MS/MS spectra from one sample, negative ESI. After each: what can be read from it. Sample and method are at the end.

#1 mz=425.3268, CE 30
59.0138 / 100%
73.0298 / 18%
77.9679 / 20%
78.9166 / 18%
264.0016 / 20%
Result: Tentative formulas, best first: C25H45O5- (52% of fragment height). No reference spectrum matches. The spectrum may be mixed. Eluted at 218 s.

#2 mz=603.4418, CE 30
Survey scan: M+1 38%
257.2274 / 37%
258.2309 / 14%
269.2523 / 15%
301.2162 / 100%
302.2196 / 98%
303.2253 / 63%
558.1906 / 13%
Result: The ion is C40H59O4-. Much of the strong signal is not assigned to this ion. Eluted at 218 s.

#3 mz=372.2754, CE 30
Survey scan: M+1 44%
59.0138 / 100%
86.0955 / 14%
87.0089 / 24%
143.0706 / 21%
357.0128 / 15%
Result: Likely formula C20H39NO5 ([M-H]-, ion C20H38NO5-). Eluted at 218 s.
Assigned peaks: m/z 143.0706 C7H11O3-; m/z 87.0089 C3H3O3-; m/z 59.0138 C2H3O2-

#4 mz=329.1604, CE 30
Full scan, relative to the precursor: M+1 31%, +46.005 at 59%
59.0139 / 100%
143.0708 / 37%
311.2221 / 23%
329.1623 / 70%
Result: Ion formula probably C16H25O7-. Eluted at 218 s.
Assigned peaks: m/z 329.1623 C16H25O7- (precursor); m/z 143.0708 C7H11O3- (loss of C9H14O4); m/z 59.0139 C2H3O2-

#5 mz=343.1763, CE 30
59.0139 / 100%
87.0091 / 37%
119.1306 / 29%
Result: Ion formula probably C17H27O7-. Eluted at 218 s.
Assigned peaks: m/z 87.0091 C3H3O3-; m/z 59.0139 C2H3O2-

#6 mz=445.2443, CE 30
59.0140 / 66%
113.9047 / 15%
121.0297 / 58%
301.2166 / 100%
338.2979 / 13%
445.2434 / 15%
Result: Ion formula probably C22H37O9-. A better scan would help confirm this. Eluted at 218 s.
Assigned peaks: m/z 445.2434 C22H37O9- (precursor); m/z 301.2166 C20H29O2- (loss of C2H8O7); m/z 121.0297 C7H5O2-; m/z 59.0140 C2H3O2-

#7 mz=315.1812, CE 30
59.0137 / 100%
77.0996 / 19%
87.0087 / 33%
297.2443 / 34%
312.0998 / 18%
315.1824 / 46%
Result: Ion formula probably C16H27O6-. Eluted at 218 s.
Assigned peaks: m/z 315.1824 C16H27O6- (precursor); m/z 87.0087 C3H3O3-; m/z 59.0137 C2H3O2-

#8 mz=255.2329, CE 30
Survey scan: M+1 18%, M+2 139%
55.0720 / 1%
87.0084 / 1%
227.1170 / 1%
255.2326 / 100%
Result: Ion formula probably C16H31O2-. A better scan would help confirm this. Eluted at 219 s.

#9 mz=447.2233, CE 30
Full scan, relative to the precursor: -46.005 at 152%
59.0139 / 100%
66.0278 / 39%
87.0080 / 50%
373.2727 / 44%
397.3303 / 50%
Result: Ion formula probably C21H35O10-. Eluted at 219 s.
Assigned peaks: m/z 87.0080 C3H3O3-; m/z 59.0139 C2H3O2-

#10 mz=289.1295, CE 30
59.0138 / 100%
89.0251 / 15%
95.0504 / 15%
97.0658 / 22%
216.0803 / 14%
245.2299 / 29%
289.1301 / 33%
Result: The ion is C13H21O7-. A better scan would help confirm this. The spectrum may be mixed. Eluted at 219 s.
Assigned peaks: m/z 289.1301 C13H21O7- (precursor); m/z 97.0658 C6H9O- (loss of C7H12O6); m/z 95.0504 C6H7O- (loss of C7H14O6); m/z 89.0251 C3H5O3-; m/z 59.0138 C2H3O2-

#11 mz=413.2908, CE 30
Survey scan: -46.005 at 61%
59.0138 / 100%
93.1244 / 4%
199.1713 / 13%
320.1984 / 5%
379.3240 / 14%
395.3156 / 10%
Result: Ion formula probably C23H41O6-. A better scan would help confirm this. Eluted at 219 s.
Assigned peaks: m/z 199.1713 C12H23O2-; m/z 59.0138 C2H3O2-

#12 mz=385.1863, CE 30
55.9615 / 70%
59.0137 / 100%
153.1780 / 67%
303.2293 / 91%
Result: Ion formula probably C19H29O8-. Eluted at 219 s.

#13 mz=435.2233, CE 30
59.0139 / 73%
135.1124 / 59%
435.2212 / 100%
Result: Ion formula probably C20H35O10-. A better scan would help confirm this. Eluted at 219 s.
Assigned peaks: m/z 435.2212 C20H35O10- (precursor); m/z 59.0139 C2H3O2-

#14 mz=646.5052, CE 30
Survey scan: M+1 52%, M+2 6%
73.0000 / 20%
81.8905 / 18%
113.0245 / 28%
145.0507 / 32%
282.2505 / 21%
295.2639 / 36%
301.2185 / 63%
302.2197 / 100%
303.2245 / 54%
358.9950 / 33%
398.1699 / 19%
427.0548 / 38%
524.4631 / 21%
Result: No formula scored well. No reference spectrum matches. Eluted at 219 s.

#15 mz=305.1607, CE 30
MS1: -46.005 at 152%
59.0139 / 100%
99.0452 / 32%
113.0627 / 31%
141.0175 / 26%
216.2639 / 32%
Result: Ion formula probably C14H25O7-. A better scan would help confirm this. Eluted at 220 s.
Assigned peaks: m/z 99.0452 C5H7O2-; m/z 59.0139 C2H3O2-

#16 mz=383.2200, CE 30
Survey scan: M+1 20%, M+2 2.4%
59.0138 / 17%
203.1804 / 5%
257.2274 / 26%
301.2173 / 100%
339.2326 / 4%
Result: Ion formula probably C24H31O4-. Eluted at 220 s.
Assigned peaks: m/z 339.2326 C23H31O2- (loss of CO2); m/z 301.2173 C20H29O2- (loss of C4H2O2); m/z 203.1804 C15H23- (loss of C9H8O4); m/z 59.0138 C2H3O2-

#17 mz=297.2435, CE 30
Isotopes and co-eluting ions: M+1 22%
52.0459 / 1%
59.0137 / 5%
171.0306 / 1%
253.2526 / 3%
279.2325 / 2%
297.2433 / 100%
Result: Likely formula C18H34O3 ([M-H]-, ion C18H33O3-). Eluted at 220 s.
Assigned peaks: m/z 297.2433 C18H33O3- (precursor); m/z 279.2325 C18H31O2- (loss of H2O); m/z 59.0137 C2H3O2-

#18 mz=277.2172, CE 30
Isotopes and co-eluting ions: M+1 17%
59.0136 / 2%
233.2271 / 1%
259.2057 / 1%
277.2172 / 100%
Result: Likely formula C18H30O2 ([M-H]-, ion C18H29O2-). Likely class: Fatty Acyls. Eluted at 220 s.
Assigned peaks: m/z 277.2172 C18H29O2- (precursor); m/z 233.2271 C17H29- (loss of CO2); m/z 59.0136 C2H3O2-

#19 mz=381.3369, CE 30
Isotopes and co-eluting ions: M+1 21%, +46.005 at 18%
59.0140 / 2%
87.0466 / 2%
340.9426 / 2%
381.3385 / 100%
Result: Ion formula probably C24H45O3-. Eluted at 220 s.

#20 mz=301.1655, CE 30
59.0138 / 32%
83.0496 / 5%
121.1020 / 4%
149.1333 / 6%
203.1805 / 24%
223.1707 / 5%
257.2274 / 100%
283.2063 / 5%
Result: The ion is C15H25O6-. A better scan would help confirm this. The spectrum may be mixed. Eluted at 221 s.

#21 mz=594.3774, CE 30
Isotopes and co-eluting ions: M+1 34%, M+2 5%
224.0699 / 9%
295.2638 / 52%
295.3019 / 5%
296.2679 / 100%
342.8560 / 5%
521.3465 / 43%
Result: Ion formula probably C29H57NO9P-. Much of the strong signal is not assigned to this ion. Eluted at 221 s.

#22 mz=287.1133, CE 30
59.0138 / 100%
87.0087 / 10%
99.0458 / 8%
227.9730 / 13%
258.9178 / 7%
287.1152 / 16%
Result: Ion formula probably C13H19O7-. Eluted at 221 s.
Assigned peaks: m/z 287.1152 C13H19O7- (precursor); m/z 99.0458 C5H7O2- (loss of C8H12O5); m/z 87.0087 C3H3O3-; m/z 59.0138 C2H3O2-

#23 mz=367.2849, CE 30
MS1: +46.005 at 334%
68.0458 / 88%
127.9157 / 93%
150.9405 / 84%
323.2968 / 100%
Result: The ion is C22H39O4-. Eluted at 221 s.

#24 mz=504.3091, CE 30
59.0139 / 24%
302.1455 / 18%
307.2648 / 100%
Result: Probably LPE 20:2, C25H48NO7P, as [M-H]-. Eluted at 221 s.
Assigned peaks: m/z 307.2648 C20H35O2- (loss of C5H12NO5P); m/z 59.0139 C2H3O2-

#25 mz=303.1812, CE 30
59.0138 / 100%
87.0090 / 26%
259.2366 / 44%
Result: Ion formula probably C15H27O6-. Eluted at 221 s.
Assigned peaks: m/z 87.0090 C3H3O3-; m/z 59.0138 C2H3O2-

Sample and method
Sample origin: Caenorhabditis elegans
Instrument: Thermo Orbitrap ID-X Tribrid
Preparation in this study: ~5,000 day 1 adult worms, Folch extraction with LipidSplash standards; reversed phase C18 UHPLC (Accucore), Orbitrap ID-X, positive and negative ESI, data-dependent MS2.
Material: whole worms (day 1 adults)
Time: day 1 adult
Method: negative mode lipidomics, C18
Genotype: wild type
Medium: NGM plates with OP50, 51 mM NaCl
Title: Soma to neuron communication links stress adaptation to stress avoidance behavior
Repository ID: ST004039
